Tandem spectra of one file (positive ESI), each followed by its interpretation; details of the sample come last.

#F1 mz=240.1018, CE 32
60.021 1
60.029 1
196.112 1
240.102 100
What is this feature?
Ion formula probably C15H14NO2+. (p = 0.68). Elutes at 3.5 min.
Peak assignments: 240.102 precursor | 196.112 C14H14N+ (CO2 lost)

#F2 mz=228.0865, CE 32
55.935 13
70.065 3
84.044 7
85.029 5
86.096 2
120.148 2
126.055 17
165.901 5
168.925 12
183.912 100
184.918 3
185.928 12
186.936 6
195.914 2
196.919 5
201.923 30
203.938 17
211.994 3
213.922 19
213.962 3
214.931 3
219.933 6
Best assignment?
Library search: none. Formula: undetermined. Low-mass fragments fit 126.055 C6H8NO2+, 84.044 C4H6NO+. The spectrum may be mixed. Elutes at 3.6 min.

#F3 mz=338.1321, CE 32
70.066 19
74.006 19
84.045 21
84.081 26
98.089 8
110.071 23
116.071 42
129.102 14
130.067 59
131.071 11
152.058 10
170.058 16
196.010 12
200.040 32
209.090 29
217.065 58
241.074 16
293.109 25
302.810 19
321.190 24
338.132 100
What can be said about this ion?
Composition C13H21N3NaO6+; not identified further. This ion alone may not settle the call. Elutes at 3.6 min.

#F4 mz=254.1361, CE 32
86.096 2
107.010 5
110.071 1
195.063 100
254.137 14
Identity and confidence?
C11H21NNaO4+; most likely C11H21NO4 as [M+Na]+. No structure assigned. (p = 0.79). Elutes at 3.6 min.
Peak assignments: 254.137 precursor | 195.063 C8H12NaO4+ (C3H9N lost) | 107.010 C4H4NaO2+

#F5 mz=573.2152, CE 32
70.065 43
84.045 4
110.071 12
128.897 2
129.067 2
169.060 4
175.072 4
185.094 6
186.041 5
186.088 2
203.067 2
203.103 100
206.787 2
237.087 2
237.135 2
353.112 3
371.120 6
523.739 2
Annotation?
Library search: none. Tentative formulas, best first: C22H33N6O12+ 0.34. Low-mass fragments fit 110.071 C5H8N3+, 70.065 C4H8N+. Often a marker: 70.065 (proline immonium); isomers are possible. Elutes at 3.5 min.

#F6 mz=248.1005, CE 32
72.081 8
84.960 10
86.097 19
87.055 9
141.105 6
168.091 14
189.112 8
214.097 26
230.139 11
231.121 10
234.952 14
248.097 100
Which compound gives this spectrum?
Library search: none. Formula: undetermined. Low-mass fragments fit 87.055 C3H7N2O+, 86.097 C5H12N+, 72.081 C4H10N+. Often a marker: 86.097 (leucine or isoleucine immonium); isomers are possible. Elutes at 3.5 min.

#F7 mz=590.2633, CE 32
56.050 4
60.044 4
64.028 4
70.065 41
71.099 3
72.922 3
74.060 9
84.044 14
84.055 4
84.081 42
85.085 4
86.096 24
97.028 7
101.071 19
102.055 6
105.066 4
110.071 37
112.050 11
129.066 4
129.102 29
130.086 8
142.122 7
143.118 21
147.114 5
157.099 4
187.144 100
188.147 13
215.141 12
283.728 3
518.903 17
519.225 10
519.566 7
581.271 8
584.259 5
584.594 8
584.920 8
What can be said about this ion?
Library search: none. Formula: undetermined. Low-mass fragments fit 143.118 C7H15N2O+, 130.086 C6H12NO2+, 129.102 C6H13N2O+, 112.050 C4H6N3O+, 110.071 C5H8N3+, 102.055 C4H8NO2+, 101.071 C4H9N2O+, 97.028 C5H5O2+, 86.096 C5H12N+, 84.081 C5H10N+, 84.044 C4H6NO+, 74.060 C3H8NO+, 70.065 C4H8N+. Often a marker: 110.071 (histidine immonium), 86.096 (leucine or isoleucine immonium), 84.081 (lysine or pipecolate immonium); isomers are possible. The spectrum may be mixed. Elutes at 3.6 min.

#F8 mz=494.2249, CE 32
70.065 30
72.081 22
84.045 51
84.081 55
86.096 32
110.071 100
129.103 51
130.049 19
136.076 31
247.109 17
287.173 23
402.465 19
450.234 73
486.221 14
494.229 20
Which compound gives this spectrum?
Ion formula probably C22H32N5O8+. This spectrum alone may not be enough to confirm it. (p = 0.77). Elutes at 3.6 min.
Possible structures for C22H31N5O8 [M+H]+ (probability): CC(C)C(NC(=O)C(N)Cc1ccccc1)C(=O)NC(CC(N)=O)C(=O)NC(CC(=O)O)C(=O)O (in silico), p=0.13 | other, p=0.87
Peak assignments: 494.229 precursor | 450.234 C21H32N5O6+ (CO2 lost) | 247.109 C13H15N2O3+ | 136.076 C8H10NO+ | 110.071 C5H8N3+ | 86.096 C5H12N+ | 84.081 C5H10N+ | 84.045 C4H6NO+ | 72.081 C4H10N+ | 70.065 C4H8N+

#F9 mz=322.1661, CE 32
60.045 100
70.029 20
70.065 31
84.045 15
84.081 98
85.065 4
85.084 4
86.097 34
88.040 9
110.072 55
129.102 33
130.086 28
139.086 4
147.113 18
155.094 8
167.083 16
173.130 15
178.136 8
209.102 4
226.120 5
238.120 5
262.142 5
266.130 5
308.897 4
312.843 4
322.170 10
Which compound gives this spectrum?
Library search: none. Formula: undetermined. Low-mass fragments fit 147.113 C6H15N2O2+, 130.086 C6H12NO2+, 129.102 C6H13N2O+, 110.072 C5H8N3+, 88.040 C3H6NO2+, 86.097 C5H12N+, 84.081 C5H10N+, 84.045 C4H6NO+, 70.065 C4H8N+, 70.029 C3H4NO+, 60.045 C2H6NO+. Often a marker: 110.072 (histidine immonium), 86.097 (leucine or isoleucine immonium), 84.081 (lysine or pipecolate immonium); isomers are possible. Elutes at 3.4 min.

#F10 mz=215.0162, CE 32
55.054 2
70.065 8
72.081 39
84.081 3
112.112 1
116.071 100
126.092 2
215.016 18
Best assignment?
Ion formula probably C6H8NaO7+. Much of the strong signal is not assigned to this ion. The spectrum may be mixed. Elutes at 3.5 min.

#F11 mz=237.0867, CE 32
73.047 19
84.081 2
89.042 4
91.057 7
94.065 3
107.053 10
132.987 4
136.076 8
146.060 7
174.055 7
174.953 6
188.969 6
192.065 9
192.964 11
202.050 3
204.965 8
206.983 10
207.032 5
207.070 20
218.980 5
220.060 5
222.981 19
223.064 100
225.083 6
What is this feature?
Reads as siloxane background ion. (p = 0.95) The spectrum may be mixed. Elutes at 3.5 min.

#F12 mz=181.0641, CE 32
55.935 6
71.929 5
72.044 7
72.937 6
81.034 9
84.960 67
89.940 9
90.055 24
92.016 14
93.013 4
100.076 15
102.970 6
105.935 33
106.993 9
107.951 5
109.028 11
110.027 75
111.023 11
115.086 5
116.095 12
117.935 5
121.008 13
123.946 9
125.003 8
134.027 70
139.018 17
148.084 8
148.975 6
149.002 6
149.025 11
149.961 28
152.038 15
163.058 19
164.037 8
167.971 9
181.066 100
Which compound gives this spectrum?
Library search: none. Formula: undetermined. Losses from the precursor: NH3 to 164.037, C3H6 to 139.018, C4H8 to 125.003. Low-mass fragments fit 115.086 C5H11N2O+, 100.076 C5H10NO+, 90.055 C3H8NO2+, 81.034 C5H5O+, 72.044 C3H6NO+. Elutes at 3.7 min.

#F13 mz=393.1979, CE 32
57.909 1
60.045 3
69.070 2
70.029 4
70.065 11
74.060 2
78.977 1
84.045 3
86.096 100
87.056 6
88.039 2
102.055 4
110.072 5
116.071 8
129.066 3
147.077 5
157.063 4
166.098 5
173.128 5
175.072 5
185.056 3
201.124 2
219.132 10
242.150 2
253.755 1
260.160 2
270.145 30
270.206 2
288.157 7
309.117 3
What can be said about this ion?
Ion formula probably C15H29N4O8+. (p = 0.58). Elutes at 3.5 min.
Peak assignments: 270.145 C12H20N3O4+ | 175.072 C6H11N2O4+ | 173.128 C8H17N2O2+ | 166.098 C8H12N3O+ | 147.077 C5H11N2O3+ | 116.071 C5H10NO2+ | 110.072 C5H8N3+ | 87.056 C3H7N2O+ | 86.096 C5H12N+ | 70.065 C4H8N+

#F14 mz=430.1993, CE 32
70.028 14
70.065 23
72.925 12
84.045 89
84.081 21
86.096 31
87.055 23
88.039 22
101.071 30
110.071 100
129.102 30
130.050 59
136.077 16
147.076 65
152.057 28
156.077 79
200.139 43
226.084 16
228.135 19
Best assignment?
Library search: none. Formula: undetermined. Low-mass fragments fit 156.077 C6H10N3O2+, 130.050 C5H8NO3+, 110.071 C5H8N3+, 101.071 C4H9N2O+, 88.039 C3H6NO2+, 86.096 C5H12N+, 84.081 C5H10N+, 84.045 C4H6NO+, 70.065 C4H8N+, 70.028 C3H4NO+. Often a marker: 110.071 (histidine immonium), 86.096 (leucine or isoleucine immonium), 84.081 (lysine or pipecolate immonium); isomers are possible. Elutes at 3.7 min.

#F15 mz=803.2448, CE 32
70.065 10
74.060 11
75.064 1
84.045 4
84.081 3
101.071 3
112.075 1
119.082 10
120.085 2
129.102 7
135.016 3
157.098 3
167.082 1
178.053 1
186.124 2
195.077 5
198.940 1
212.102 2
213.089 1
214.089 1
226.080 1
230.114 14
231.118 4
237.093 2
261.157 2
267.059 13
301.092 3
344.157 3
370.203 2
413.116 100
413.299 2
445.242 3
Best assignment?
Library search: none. Formula: undetermined. Low-mass fragments fit 129.102 C6H13N2O+, 119.082 C4H11N2O2+, 74.060 C3H8NO+, 70.065 C4H8N+. Elutes at 3.6 min.

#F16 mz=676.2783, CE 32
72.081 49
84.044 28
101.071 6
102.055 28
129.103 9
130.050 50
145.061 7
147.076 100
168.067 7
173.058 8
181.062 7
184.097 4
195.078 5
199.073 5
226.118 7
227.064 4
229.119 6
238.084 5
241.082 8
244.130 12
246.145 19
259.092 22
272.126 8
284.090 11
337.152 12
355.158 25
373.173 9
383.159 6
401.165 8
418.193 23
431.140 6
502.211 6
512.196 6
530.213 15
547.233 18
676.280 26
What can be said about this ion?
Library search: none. Formula: undetermined. Low-mass fragments fit 147.076 C5H11N2O3+, 145.061 C5H9N2O3+, 130.050 C5H8NO3+, 129.103 C6H13N2O+, 102.055 C4H8NO2+, 101.071 C4H9N2O+, 84.044 C4H6NO+, 72.081 C4H10N+. Often a marker: 84.044 (glutamate or glutamine fragment); isomers are possible. Elutes at 3.5 min.

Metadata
Organism or sample type: Homo sapiens
Instrument: Thermo Q Exactive HF-X Orbitrap
This injection: material: seminal plasma; birth outcome: Live birth; clinical group: normal semen quality; seminal quality: NSQ; chromatography: Reversed phase; Acquity UPLC HSS T3 C18 (100 x 2.1mm, 1.8um)
Dataset: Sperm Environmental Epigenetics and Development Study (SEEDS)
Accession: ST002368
